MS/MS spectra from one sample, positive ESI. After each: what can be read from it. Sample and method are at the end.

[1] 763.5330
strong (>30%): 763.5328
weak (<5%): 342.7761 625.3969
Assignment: Composition C42H76NaO10+; not identified further. This ion alone may not settle the call. Retention time: 570 s.

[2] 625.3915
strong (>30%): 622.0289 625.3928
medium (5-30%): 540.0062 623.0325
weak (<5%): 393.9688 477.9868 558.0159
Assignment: Best ion formula, uncertain: C32H58NaO10+. This ion alone may not settle the call. Retention time: 683 s.

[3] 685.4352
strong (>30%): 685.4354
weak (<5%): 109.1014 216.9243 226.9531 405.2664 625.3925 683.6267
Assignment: Composition C42H63NaO4P+; not identified further. This ion alone may not settle the call. Retention time: 651 s.

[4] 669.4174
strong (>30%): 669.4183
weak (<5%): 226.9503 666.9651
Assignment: Best ion formula, uncertain: C34H62NaO11+. This ion alone may not settle the call. Retention time: 713 s.

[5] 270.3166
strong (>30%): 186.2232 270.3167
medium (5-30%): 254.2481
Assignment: Composition C18H40N+; not identified further. Class: Organonitrogen compounds. Retention time: 624 s.
Annotated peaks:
- 186.2232 C12H28N+ (C6H12 lost)
- 270.3167 C18H40N+ precursor

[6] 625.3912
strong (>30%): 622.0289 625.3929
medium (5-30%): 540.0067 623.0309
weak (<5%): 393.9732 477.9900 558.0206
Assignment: Composition C32H58NaO10+; not identified further. This ion alone may not settle the call. Much of the strong signal is not assigned to this ion. Retention time: 625 s.

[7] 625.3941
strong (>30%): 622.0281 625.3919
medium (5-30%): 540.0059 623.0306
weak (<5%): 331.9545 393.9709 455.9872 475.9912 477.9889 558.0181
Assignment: Composition C32H58NaO10+; not identified further. This ion alone may not settle the call. Much of the strong signal is not assigned to this ion. Retention time: 653 s.

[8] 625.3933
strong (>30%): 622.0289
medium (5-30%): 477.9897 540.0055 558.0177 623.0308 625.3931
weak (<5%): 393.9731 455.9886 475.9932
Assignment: Composition C32H58NaO10+; not identified further. This ion alone may not settle the call. Much of the strong signal is not assigned to this ion. Retention time: 569 s.

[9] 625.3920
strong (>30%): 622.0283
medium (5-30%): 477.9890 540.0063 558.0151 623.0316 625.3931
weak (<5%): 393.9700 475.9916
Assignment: Best ion formula, uncertain: C32H58NaO10+. This ion alone may not settle the call. Much of the strong signal is not assigned to this ion. Retention time: 602 s.

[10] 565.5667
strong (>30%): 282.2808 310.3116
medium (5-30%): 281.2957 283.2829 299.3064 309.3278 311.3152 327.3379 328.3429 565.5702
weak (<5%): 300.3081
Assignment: [M+H]+ of C36H72N2O2; probably N-[2-(hexadecanoylamino)ethyl]octadecanamide, CCCCCCCCCCCCCCCCCC(=O)NCCNC(=O)CCCCCCCCCCCCCCC or a near isomer. Class: Fatty Acyls. Retention time: 571 s.
Possible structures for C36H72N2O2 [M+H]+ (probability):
- N-[2-(hexadecanoylamino)ethyl]octadecanamide, CCCCCCCCCCCCCCCCCC(=O)NCCNC(=O)CCCCCCCCCCCCCCC: 0.73
- none of these: 0.27
Annotated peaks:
- 281.2957 C18H37N2+
- 282.2808 C18H36NO+
- 299.3064 C18H39N2O+
- 309.3278 C20H41N2+
- 310.3116 C20H40NO+
- 327.3379 C20H43N2O+
- 565.5702 C36H73N2O2+ precursor

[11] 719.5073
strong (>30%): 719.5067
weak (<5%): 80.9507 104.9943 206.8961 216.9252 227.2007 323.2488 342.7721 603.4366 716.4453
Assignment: Composition C40H72NaO9+; not identified further. This ion alone may not settle the call. Retention time: 572 s.

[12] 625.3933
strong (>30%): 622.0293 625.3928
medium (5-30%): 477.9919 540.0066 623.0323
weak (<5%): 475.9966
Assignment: Composition C32H58NaO10+; not identified further. This ion alone may not settle the call. Much of the strong signal is not assigned to this ion. Retention time: 725 s.

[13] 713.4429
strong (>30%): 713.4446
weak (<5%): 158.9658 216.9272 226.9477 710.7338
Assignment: Best ion formula, uncertain: C36H66NaO12+. This ion alone may not settle the call. Retention time: 721 s.

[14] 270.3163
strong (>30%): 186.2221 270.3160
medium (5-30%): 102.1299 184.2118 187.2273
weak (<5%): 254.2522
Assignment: Composition C18H40N+; not identified further. Class: Organonitrogen compounds. A better scan would help confirm this. Retention time: 627 s.
Annotated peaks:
- 186.2221 C12H28N+ (C6H12 lost)
- 270.3160 C18H40N+ precursor

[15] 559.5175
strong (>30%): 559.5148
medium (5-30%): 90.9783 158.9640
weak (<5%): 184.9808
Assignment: Reads as inorganic or metal-containing ion. A better scan would help confirm this. Retention time: 709 s.

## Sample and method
Species: Homo sapiens
Acquired on: maXis
Preparation in this study: Feces extracted in 50% MeOH with sulfamethazine, diluted 10x, C18 reversed-phase UHPLC on a Bruker maXis Impact QTOF.
Material: feces
Clinical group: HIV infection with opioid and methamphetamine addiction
Treatment: with buffer
Method: C18 RP-UHPLC, Bruker maXis Impact
Extract: 50% methanol
Dataset: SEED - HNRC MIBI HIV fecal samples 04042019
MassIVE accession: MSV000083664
